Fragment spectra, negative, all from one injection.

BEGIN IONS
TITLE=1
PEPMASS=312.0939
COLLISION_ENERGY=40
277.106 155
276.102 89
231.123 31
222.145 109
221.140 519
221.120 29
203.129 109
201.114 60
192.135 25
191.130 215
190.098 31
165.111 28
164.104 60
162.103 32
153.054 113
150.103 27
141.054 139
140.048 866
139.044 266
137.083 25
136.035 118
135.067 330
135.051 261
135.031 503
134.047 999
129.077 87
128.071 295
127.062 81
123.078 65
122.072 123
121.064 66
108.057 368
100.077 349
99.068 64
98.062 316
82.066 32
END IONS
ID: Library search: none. No confident formula. Retention 224 s.

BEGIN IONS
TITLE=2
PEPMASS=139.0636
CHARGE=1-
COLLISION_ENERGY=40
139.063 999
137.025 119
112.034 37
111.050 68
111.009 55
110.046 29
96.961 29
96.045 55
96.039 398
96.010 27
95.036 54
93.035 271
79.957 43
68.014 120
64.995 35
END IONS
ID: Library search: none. No confident formula. Retention 225 s.

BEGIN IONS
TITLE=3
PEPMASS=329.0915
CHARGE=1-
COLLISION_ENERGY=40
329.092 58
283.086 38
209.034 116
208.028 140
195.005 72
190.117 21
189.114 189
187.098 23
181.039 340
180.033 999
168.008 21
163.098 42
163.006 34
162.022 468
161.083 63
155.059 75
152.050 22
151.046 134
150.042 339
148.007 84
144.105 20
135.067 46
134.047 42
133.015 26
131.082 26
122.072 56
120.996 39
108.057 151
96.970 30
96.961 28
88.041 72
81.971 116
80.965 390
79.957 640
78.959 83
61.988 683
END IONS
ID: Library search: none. No confident formula. Retention 225 s.

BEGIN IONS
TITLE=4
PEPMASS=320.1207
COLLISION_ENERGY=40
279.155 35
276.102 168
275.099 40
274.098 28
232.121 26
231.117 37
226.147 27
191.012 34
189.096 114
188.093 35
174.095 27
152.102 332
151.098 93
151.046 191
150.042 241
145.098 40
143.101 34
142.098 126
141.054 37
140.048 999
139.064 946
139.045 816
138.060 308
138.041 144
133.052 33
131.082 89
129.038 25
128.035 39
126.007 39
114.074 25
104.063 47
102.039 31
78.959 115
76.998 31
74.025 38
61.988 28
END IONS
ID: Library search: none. No confident formula. The spectrum may be mixed. Retention 225 s.

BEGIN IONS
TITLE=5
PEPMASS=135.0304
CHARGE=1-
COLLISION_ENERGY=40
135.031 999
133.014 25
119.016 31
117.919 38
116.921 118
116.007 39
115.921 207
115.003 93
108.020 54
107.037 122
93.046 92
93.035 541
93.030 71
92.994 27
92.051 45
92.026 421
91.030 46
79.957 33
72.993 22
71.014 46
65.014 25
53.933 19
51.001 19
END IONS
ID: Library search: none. No confident formula. Mass differences fit CO to 107.037, HNCO to 92.026. Retention 226 s.

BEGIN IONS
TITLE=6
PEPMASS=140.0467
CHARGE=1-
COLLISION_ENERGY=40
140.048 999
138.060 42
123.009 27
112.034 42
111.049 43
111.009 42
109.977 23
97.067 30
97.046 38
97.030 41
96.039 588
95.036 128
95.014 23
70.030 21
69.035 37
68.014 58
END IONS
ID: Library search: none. No confident formula. Retention 226 s.

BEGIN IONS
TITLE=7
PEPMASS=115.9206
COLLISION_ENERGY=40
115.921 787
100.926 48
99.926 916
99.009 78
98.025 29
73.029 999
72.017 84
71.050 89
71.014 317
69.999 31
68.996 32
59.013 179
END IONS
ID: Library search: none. No confident formula. Retention 226 s.

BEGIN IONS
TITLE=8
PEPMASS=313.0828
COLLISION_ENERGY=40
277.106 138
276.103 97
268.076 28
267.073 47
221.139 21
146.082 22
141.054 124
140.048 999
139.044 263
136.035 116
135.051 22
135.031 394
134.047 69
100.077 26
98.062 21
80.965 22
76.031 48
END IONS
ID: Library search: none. No confident formula. Mass differences fit HCl to 277.106. Retention 227 s.

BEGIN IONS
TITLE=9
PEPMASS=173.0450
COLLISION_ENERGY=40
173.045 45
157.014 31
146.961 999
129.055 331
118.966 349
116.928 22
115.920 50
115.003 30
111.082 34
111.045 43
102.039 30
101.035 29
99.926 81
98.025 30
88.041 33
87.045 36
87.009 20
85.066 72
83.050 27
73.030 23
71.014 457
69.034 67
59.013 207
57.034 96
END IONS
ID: The ion is C7H9O5-. Much of the strong signal is not assigned to this ion. Retention 227 s.

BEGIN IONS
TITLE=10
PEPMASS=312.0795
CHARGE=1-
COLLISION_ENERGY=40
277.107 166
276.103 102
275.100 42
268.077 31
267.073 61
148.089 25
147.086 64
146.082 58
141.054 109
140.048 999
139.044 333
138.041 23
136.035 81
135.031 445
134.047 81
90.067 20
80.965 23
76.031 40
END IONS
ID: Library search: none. No confident formula. Mass differences fit HCl to 276.103. Retention 227 s.

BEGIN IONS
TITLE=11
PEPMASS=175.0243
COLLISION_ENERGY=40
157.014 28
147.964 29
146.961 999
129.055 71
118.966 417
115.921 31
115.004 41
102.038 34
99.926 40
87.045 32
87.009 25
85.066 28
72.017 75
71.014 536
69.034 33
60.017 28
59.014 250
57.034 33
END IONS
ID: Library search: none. No confident formula. The spectrum may be mixed. Retention 227 s.

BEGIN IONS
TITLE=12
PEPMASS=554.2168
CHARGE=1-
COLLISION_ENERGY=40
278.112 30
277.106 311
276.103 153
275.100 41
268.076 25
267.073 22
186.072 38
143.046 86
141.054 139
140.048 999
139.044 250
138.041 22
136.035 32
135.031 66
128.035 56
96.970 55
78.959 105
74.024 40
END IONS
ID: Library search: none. No confident formula. Retention 228 s.

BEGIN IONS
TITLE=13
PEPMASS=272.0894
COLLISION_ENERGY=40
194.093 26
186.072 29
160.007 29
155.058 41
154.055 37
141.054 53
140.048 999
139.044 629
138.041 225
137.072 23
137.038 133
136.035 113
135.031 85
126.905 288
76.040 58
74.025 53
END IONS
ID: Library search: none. No confident formula. Mass differences fit C5H8O4 to 140.048. Retention 228 s.

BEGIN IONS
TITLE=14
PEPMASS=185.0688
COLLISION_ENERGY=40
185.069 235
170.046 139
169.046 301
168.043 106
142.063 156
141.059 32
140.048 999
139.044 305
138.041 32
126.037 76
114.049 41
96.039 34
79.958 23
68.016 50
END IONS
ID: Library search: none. No confident formula. Mass differences fit NH3 to 168.043, HNCO to 142.063, CH3NO to 140.048. Retention 229 s.

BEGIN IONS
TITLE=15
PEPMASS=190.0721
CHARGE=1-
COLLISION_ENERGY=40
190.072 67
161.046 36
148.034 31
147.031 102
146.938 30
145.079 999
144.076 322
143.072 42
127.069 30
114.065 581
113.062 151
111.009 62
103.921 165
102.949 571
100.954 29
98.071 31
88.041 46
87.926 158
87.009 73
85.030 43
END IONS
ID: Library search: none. No confident formula. Retention 230 s.

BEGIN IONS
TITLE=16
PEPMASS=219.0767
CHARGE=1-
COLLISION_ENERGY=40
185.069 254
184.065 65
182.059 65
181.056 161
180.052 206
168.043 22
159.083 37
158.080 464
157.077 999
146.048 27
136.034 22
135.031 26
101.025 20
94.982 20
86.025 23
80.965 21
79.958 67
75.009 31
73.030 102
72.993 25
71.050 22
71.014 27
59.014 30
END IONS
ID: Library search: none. No confident formula. Retention 230 s.

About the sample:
Organism or sample type: Caenorhabditis elegans
Preparation in this study: Pooled samples resuspended in 120 uL water; HSS T3 UPLC, water/acetonitrile with 0.1% formic acid gradient; Q Exactive Orbitrap, positive and negative, 70-1000 m/z, data-dependent MS/MS.
Run details: fraction: 4-4.5 min; method: negative mode; treatment: heat shock; fractionation: fraction 4-4.5 min
Data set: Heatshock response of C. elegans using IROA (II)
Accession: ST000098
